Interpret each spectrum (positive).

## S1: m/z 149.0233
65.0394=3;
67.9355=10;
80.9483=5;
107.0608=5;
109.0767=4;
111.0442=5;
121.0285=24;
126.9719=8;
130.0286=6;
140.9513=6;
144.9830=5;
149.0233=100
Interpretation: The ion is C8H5O3+. This scan alone may not settle the call. Retention 8.6 min.

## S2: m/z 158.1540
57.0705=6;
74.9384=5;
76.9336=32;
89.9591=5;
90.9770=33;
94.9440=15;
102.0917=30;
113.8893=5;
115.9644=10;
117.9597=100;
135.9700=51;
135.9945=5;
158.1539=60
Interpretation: Likely formula C9H19NO ([M+H]+, ion C9H20NO+). Some main peaks are unassigned, so the spectrum may be mixed. Retention 8.6 min.

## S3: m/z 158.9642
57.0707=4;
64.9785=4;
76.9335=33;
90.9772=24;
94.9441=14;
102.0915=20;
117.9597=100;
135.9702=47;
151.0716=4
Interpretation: Likely inorganic or metal-containing ion. (p = 0.80). Retention 8.6 min.

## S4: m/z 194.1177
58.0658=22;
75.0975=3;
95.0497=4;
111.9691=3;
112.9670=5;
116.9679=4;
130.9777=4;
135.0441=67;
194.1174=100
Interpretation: [M]+ of C11H16NO2; best candidate, uncertain: (4-carboxyphenyl)methyl-trimethylazanium, C[N+](C)(C)Cc1ccc(C(=O)O)cc1. (p = 0.57). Retention 8.6 min.
Annotated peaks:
58.0658 C3H8N+
95.0497 C6H7O+ loss of C5H9NO
135.0441 C8H7O2+ loss of C3H9N
194.1174 C11H16NO2+ (precursor)
Ranked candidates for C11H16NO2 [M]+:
(4-carboxyphenyl)methyl-trimethylazanium, C[N+](C)(C)Cc1ccc(C(=O)O)cc1, p=57%
(3-carboxyphenyl)methyl-trimethylazanium, C[N+](C)(C)Cc1cccc(C(=O)O)c1, p=6%
none of these, p=37%

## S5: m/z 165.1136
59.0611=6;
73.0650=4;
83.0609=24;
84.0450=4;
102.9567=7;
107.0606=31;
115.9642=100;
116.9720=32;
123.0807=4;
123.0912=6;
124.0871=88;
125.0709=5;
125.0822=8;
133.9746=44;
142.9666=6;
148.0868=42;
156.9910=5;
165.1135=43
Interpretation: Ion formula probably C8H13N4+. (p = 0.88). Retention 8.7 min.
Annotated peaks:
59.0611 C2H7N2+
83.0609 C4H7N2+ loss of C4H6N2
107.0606 C6H7N2+ loss of C2H6N2
123.0912 C7H11N2+ loss of CH2N2
124.0871 C6H10N3+ loss of C2H3N
125.0822 C5H9N4+ loss of C3H4
148.0868 C8H10N3+ loss of NH3
165.1135 C8H13N4+ (precursor)

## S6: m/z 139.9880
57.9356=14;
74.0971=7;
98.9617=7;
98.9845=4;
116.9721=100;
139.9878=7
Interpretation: Likely inorganic or metal-containing ion. (p = 0.80). Retention 8.7 min.

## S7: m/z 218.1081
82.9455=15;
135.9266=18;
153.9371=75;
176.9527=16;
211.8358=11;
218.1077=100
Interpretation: Likely inorganic or metal-containing ion. This scan alone may not settle the call. (p = 0.78). Retention 8.7 min.

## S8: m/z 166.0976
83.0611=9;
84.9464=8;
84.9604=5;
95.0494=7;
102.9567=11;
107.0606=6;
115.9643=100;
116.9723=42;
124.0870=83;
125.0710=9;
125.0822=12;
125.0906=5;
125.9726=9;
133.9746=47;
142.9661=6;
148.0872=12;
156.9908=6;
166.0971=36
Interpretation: The ion is C8H12N3O+. This scan alone may not settle the call. Some main peaks are unassigned, so the spectrum may be mixed. Retention 8.8 min.

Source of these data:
Instrument: Q Exactive
Method: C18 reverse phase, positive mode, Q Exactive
Extract: methanol-water methanol-water (1:1)
Strain: Sprague Dawley
Run type: medium control
Data set: ONR Primary - Stool and Plasma
Repository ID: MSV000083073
